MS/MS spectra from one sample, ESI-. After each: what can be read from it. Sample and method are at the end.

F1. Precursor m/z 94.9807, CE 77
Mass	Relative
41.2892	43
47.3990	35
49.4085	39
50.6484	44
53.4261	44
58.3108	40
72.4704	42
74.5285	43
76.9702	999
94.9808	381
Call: The ion is CH3O3S-. A better scan would help confirm this. Estimated probability 0.94. RT 1108 s.
Fragment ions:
- m/z 94.9808 CH3O3S- precursor
- m/z 76.9702 CHO2S- (H2O lost)
Structure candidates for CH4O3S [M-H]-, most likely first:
- Methanesulfonic acid, CS(=O)(=O)O: 23%
- C=S(=O)(O)O: 4%
- other: 73%

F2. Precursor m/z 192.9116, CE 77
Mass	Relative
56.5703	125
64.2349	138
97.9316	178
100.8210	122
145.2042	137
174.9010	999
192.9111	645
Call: Likely inorganic or metal-containing ion. A better scan would help confirm this. Estimated probability 0.78. RT 1109 s.

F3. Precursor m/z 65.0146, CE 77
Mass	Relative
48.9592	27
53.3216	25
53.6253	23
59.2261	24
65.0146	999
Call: The ion is C3HN2-. May be an in-source fragment. RT 1109 s.

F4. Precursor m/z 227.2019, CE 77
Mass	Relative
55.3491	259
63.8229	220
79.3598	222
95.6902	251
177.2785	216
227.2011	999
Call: Tentative composition C14H27O2-. A better scan would help confirm this. Some main peaks are unassigned, so the spectrum may be mixed. RT 1109 s.

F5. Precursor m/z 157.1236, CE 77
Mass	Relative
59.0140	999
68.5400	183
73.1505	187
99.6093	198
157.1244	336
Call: Likely formula C9H18O2 ([M-H]-, ion C9H17O2-). A better scan would help confirm this. Estimated probability 0.83. The spectrum may be mixed. RT 1109 s.
Fragment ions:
- m/z 157.1244 C9H17O2- precursor
- m/z 59.0140 C2H3O2- (C7H14 lost)
Structure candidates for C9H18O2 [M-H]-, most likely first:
- Heptyl acetate, CCCCCCCOC(C)=O: 26%
- other: 74%

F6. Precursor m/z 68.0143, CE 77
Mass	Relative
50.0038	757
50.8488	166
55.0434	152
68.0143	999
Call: Likely formula C3H3NO ([M-H]-, ion C3H2NO-). Estimated probability 0.90. RT 1110 s.
Fragment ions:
- m/z 68.0143 C3H2NO- precursor
- m/z 50.0038 C3N- (H2O lost)

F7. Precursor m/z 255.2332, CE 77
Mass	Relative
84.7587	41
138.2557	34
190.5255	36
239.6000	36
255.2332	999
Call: Tentative composition C16H31O2-. A better scan would help confirm this. RT 1108 s.

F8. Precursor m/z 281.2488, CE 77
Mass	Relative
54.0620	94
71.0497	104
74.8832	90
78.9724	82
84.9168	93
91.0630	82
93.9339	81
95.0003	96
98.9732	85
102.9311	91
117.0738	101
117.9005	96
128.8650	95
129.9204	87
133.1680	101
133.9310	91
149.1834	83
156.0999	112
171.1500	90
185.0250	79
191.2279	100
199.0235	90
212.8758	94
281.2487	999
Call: The ion is C18H33O2-. RT 1108 s.

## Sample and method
Organism: Escherichia coli
Instrument: Thermo Orbitrap Exploris 240
Strain: clinical isolate
Dose: 4x MIC
Time: 0 h
Material: bacterial cell pellet
Title: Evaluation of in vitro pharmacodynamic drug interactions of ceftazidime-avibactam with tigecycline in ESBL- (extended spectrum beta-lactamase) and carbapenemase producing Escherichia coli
